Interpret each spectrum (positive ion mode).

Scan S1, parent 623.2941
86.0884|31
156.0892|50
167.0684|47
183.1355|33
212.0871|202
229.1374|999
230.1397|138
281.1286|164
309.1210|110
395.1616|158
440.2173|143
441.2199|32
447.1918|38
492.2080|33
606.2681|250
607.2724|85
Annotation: Mass differences fit NH3 to 606.2681. Ranked ion formulas (unconfirmed): C30H47N4O6S2+ (score 0.13, explains 97%). Retention time: 174 s.

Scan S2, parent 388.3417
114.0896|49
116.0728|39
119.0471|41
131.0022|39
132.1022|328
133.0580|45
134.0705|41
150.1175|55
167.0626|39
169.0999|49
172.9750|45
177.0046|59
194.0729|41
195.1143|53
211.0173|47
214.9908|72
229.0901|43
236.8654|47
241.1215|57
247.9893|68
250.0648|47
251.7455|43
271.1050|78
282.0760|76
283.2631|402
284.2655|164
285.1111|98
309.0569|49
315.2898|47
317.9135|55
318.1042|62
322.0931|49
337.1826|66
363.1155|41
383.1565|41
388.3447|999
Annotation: Tentative composition C22H46NO4+. Retention time: 279 s.

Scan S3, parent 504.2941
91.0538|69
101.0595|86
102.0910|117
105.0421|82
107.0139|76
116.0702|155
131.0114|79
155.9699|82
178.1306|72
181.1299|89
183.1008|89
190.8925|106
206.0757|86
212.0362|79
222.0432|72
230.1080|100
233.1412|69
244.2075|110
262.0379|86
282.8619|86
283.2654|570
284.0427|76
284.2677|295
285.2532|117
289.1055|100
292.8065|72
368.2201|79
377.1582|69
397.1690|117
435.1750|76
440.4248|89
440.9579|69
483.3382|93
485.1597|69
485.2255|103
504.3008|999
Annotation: Fragments with one fitting formula: 116.0702 C5H10NO2+. Retention time: 313 s.

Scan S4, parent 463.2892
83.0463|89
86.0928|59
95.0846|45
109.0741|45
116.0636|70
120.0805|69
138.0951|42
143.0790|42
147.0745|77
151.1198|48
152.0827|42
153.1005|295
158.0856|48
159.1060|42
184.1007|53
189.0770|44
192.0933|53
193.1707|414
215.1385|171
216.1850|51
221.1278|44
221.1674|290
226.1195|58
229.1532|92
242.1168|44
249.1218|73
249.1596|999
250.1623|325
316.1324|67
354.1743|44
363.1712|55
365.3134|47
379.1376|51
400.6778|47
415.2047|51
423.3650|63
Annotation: Fragments with one fitting formula: 147.0745 C5H11N2O3+, 120.0805 C8H10N+. Retention time: 215 s.

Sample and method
Organism or sample type: Escherichia coli
Acquired on: maXis 4G
Study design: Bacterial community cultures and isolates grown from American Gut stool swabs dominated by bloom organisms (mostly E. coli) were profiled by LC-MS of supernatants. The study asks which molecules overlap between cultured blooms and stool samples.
Material: culture supernatant
Extract: solid-phase extraction, methanol eluate
Medium: tryptic soy broth
Study: AMG Bloom Attack
